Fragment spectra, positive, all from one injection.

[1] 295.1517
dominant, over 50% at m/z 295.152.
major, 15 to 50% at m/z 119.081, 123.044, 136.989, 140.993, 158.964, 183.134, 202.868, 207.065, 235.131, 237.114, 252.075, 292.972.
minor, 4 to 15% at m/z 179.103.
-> Neutral losses: C2H4O2 to 235.131. Low-mass fragments fit 119.081 C4H11N2O2+. No formula scored well. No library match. Observed at 693 s.

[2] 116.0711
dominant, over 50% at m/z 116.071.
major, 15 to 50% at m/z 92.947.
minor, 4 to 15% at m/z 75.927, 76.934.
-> Composition C5H10NO2+; not identified further. This scan alone may not settle the call. Observed at 700 s.

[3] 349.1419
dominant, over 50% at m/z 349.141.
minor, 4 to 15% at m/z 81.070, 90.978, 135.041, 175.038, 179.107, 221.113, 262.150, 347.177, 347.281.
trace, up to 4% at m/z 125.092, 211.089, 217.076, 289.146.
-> Composition C20H22NaO4+; not identified further. This ion alone may not settle the call. Observed at 701 s.

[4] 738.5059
dominant, over 50% at m/z 306.280 [C20H36NO+].
major, 15 to 50% at m/z 304.266, 307.284, 337.280.
minor, 4 to 15% at m/z 161.131, 215.153, 227.219, 308.292, 335.262, 336.269 [C24H34N+], 569.326 [C30H50O8P+], 735.448, 735.484, 736.523.
-> Likely formula C41H72NO8P ([M+H]+, ion C41H73NO8P+). Class: Glycerophospholipids. Observed at 701 s.
Candidates for C41H72NO8P [M+H]+, with the chance of each: CCC=CCC=CCC=CCCCCCCCC(=O)OCC(O)COP(=O)(O)OCCNC(=O)CCCCCCCC=CCC=CCCCCC, p=0.20; CCCCCC=CCC=CCC=CCCCCC(=O)OCC(O)COP(=O)(O)OCCNC(=O)CCCCCCCC=CCC=CCCCCC, p=0.12; LNAPE 36:5|LNAPE 18:2/N-18:3, CCC=CCC=CCC=CCCCCCCCC(=O)NCCOP(=O)(O)OCC(O)COC(=O)CCCCCCCC=CCC=CCCCCC, p=0.11; CCCCCC=CCC=CCC=CCCCCC(=O)NCCOP(=O)(O)OCC(O)COC(=O)CCCCCCCC=CCC=CCCCCC, p=0.04; not listed, p=0.53

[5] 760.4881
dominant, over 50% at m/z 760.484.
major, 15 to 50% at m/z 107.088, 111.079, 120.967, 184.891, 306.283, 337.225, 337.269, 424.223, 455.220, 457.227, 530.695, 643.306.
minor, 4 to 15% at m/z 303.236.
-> Tentative composition C41H72NNaO8P+. This ion alone may not settle the call. Observed at 710 s.

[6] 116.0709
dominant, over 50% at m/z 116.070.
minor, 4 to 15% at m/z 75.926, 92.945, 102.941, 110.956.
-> Tentative composition C5H10NO2+. Observed at 721 s.

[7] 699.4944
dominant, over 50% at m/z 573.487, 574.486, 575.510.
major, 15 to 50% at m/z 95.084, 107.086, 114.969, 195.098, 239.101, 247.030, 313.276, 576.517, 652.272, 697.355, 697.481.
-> Likely CCC=CCC=CCC=CCCCCCCCC(=O)OC(COC(=O)CCCCCCCCCCCCCCC)COP(=O)(O)OCC or a close isomer (C39H71O8P, [M+H]+). Observed at 734 s.

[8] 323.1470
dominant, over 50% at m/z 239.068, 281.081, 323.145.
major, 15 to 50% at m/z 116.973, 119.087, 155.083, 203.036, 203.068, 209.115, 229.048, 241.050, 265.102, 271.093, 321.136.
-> No formula scored well. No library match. Observed at 735 s.

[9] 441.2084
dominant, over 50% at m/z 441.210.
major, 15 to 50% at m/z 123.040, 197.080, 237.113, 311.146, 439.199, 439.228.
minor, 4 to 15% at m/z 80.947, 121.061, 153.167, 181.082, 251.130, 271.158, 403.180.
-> No formula scored well. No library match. Observed at 745 s.

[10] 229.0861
dominant, over 50% at m/z 229.086 [C14H13O3+ (precursor)].
minor, 4 to 15% at m/z 175.040, 187.039 [C11H7O3+ (loss of C3H6)], 213.054 [C13H9O3+ (loss of CH4)], 214.060.
trace, up to 4% at m/z 131.049 [C9H7O+ (loss of C5H6O2)], 147.044 [C9H7O2+ (loss of C5H6O)], 159.044 [C10H7O2+ (loss of C4H6O)], 176.041, 185.062, 187.075 [C12H11O2+ (loss of C2H2O)], 201.054 [C12H9O3+ (loss of C2H4)], 211.074 [C14H11O2+ (loss of H2O)], 215.064.
-> Likely formula C14H12O3 ([M+H]+, ion C14H13O3+). Observed at 748 s.
Candidates for C14H12O3 [M+H]+, with the chance of each: Seselin, CC1(C)C=Cc2c(ccc3ccc(=O)oc23)O1, p=0.19; Xanthyletin, CC1(C)C=Cc2cc3ccc(=O)oc3cc2O1, p=0.11; not listed, p=0.70

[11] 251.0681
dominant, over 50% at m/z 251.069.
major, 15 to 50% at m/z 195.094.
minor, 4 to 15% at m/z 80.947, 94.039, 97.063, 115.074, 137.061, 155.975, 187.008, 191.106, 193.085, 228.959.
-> Composition C14H12NaO3+; not identified further. This ion alone may not settle the call. Observed at 752 s.

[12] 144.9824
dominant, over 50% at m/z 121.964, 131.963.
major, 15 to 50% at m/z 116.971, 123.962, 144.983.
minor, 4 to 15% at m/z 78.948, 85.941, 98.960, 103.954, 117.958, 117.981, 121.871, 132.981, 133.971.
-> Likely inorganic or metal-containing ion. Observed at 752 s.

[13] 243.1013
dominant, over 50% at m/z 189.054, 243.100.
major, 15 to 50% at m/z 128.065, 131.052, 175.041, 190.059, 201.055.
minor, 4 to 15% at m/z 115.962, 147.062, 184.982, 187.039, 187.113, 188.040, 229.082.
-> Composition C15H15O3+; not identified further. Observed at 759 s.

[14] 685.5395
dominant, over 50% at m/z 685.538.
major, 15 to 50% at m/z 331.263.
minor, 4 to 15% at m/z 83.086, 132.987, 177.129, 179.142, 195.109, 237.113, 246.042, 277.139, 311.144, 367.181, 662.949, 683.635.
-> Tentative composition C43H73O6+. This scan alone may not settle the call. Observed at 764 s.

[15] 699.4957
dominant, over 50% at m/z 573.488 [C37H65O4+], 575.502 [C37H67O4+].
major, 15 to 50% at m/z 123.043 [C7H7O2+], 148.997, 313.273 [C19H37O3+], 574.493, 576.513 [C37H68O4+•], 697.350, 697.480.
minor, 4 to 15% at m/z 98.983, 137.131 [C10H17+], 183.043 [C12H7O2+], 261.220 [C18H29O+], 577.508.
-> Likely formula C39H71O8P ([M+H]+, ion C39H72O8P+). Class: Glycerophospholipids. Observed at 770 s.
Candidates for C39H71O8P [M+H]+, with the chance of each: CCC=CCC=CCC=CCCCCCCCC(=O)OC(COC(=O)CCCCCCCCCCCCCCC)COP(=O)(O)OCC, p=0.10; CCCC=CCCCCCCCC(=O)OCC(COP(=O)(O)OCC)OC(=O)CCCCCCCCCC=CCC=CCCCCCC, p=0.09; CCC=CCC=CCC=CCCCCCCCCCC(=O)OC(COC(=O)CCCCCCCCCCCCC)COP(=O)(O)OCC, p=0.09; CCC=CCC=CCC=CCCCCCC(=O)OC(COC(=O)CCCCCCCCCCCCCCCCC)COP(=O)(O)OCC, p=0.05; CCCCC=CCC=CCCCCCCCC(=O)OC(COC(=O)CCCCCCCC=CCCCCCCC)COP(=O)(O)OCC, p=0.04; not listed, p=0.63

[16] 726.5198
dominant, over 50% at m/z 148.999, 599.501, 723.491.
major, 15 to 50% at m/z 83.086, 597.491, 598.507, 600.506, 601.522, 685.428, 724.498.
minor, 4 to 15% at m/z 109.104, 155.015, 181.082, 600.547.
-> Low-mass fragments fit 83.086 C6H11+. No formula scored well. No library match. Observed at 775 s.

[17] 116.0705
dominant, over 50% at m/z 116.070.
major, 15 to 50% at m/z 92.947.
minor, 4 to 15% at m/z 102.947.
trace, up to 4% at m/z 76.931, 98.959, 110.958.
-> Tentative composition C5H10NO2+. Observed at 780 s.

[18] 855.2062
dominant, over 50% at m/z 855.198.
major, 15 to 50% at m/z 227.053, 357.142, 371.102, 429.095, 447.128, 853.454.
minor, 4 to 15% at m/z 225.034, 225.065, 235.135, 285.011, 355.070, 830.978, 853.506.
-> Likely siloxane background ion. This scan alone may not settle the call. Observed at 786 s.

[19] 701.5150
dominant, over 50% at m/z 573.485 [C37H65O4+], 575.504 [C37H67O4+].
major, 15 to 50% at m/z 574.491, 576.511 [C37H68O4+•], 577.527, 699.353.
minor, 4 to 15% at m/z 121.098, 209.078, 221.224, 313.271, 337.269, 371.102, 683.517, 699.487.
-> Likely formula C39H73O8P ([M+H]+, ion C39H74O8P+). Class: Glycerophospholipids. This scan alone may not settle the call. Observed at 786 s.
Candidates for C39H73O8P [M+H]+, with the chance of each: 1-palmitoyl-2-linoleoyl-glycero-3-phosphoethanol, CCCCCC=CCC=CCCCCCCCC(=O)OC(COC(=O)CCCCCCCCCCCCCCC)COP(=O)(O)OCC, p=0.26; CCCCC=CCC=CCCCCCCCC(=O)OC(COC(=O)CCCCCCCCCCCCCCCC)COP(=O)(O)OCC, p=0.04; CCCCCC=CCC=CCCCCCCCC(=O)OCC(COP(=O)(O)OCC)OC(=O)CCCCCCCCCCCCCCC, p=0.03; CCCCCC=CCC=CCCCCCCCC(=O)OC(COC(=O)C(C)CCCCCCCCCCCCC)COP(=O)(O)OCC, p=0.03; CCCCCCCC=CCCCCCCCC(=O)OCC(COP(=O)(O)OCC)OC(=O)CCCCCCCC=CCCCCCCC, p=0.03; not listed, p=0.61

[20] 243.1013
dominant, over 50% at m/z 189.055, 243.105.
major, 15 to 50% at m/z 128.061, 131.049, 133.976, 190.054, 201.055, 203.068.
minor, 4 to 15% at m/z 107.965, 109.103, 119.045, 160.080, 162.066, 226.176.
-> Neutral losses: C3H6 to 201.055. Ranked ion formulas (unconfirmed): C15H15O3+ 0.68. Under C15H15O3+: peaks explained: 201.055 C12H9O3+, 189.055 C11H9O3+, 131.049 C9H7O+. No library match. Observed at 791 s.

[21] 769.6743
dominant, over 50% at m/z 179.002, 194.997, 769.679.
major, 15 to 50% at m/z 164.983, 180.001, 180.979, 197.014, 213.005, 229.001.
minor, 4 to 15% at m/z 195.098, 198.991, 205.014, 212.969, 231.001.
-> No formula scored well. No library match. Observed at 798 s.

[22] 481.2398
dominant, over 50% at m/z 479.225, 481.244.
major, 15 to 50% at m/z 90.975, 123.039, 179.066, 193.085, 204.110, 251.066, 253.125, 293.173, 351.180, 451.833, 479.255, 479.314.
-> No formula scored well. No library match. Observed at 806 s.

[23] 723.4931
dominant, over 50% at m/z 723.494 [C39H73NaO8P+ (precursor)].
major, 15 to 50% at m/z 148.997 [C2H7NaO4P+], 597.483, 721.478.
minor, 4 to 15% at m/z 575.504 [C37H67O4+], 595.477, 596.477, 598.492 [C37H67NaO4+•], 601.510, 685.430, 721.349.
trace, up to 4% at m/z 309.137, 599.496, 686.451.
-> Tentatively 1-palmitoyl-2-linoleoyl-glycero-3-phosphoethanol, CCCCCC=CCC=CCCCCCCCC(=O)OC(COC(=O)CCCCCCCCCCCCCCC)COP(=O)(O)OCC or a related isomer (C39H73O8P, [M+Na]+). Class: Glycerophospholipids. Observed at 812 s.
Candidates for C39H73O8P [M+Na]+, with the chance of each: 1-palmitoyl-2-linoleoyl-glycero-3-phosphoethanol, CCCCCC=CCC=CCCCCCCCC(=O)OC(COC(=O)CCCCCCCCCCCCCCC)COP(=O)(O)OCC, p=0.54; CCCC=CCC=CCCCCCCCC(=O)OC(COC(=O)CCCCCCCCCCCCCCCCC)COP(=O)(O)OCC, p=0.07; CCCCC=CCC=CCCCCCCCC(=O)OC(COC(=O)CCCCCCCCCCCCCCCC)COP(=O)(O)OCC, p=0.05; not listed, p=0.34

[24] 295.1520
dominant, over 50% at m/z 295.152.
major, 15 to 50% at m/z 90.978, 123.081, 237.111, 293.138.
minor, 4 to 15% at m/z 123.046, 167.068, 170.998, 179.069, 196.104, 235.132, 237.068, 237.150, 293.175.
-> Tentative composition C14H24NaO5+. This scan alone may not settle the call. Observed at 818 s.

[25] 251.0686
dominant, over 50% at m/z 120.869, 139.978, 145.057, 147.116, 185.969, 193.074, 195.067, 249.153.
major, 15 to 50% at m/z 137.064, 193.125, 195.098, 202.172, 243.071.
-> Composition C14H12NaO3+; not identified further. This ion alone may not settle the call. Some main peaks are unassigned, so the spectrum may be mixed. Observed at 822 s.

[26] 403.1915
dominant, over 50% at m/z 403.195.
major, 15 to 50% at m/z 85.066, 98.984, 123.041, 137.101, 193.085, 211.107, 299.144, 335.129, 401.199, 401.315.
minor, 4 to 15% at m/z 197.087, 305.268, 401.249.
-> Neutral losses: C5H8 to 335.129. No formula scored well. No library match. Observed at 823 s.

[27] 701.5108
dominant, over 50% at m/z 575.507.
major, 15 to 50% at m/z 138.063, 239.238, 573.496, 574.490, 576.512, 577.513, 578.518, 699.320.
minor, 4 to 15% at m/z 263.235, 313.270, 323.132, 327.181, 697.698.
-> Tentative composition C39H74O8P+. Observed at 824 s.

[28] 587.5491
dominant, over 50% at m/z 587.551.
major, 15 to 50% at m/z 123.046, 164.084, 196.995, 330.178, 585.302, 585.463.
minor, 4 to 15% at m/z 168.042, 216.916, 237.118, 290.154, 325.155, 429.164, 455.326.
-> Tentative composition C36H72N2NaO2+. This ion alone may not settle the call. Observed at 832 s.

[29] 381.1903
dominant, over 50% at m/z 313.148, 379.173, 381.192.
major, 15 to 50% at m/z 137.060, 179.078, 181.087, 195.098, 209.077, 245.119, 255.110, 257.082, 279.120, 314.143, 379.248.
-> Tentative composition C20H29O7+. This scan alone may not settle the call. Some main peaks are unassigned, so the spectrum may be mixed. Observed at 837 s.

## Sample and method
Mass spectrometer: maXis 4G
Study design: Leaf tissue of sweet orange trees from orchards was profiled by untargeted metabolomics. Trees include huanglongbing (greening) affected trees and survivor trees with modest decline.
Run type: blank
Method: maXis 4G LC-MS
Study: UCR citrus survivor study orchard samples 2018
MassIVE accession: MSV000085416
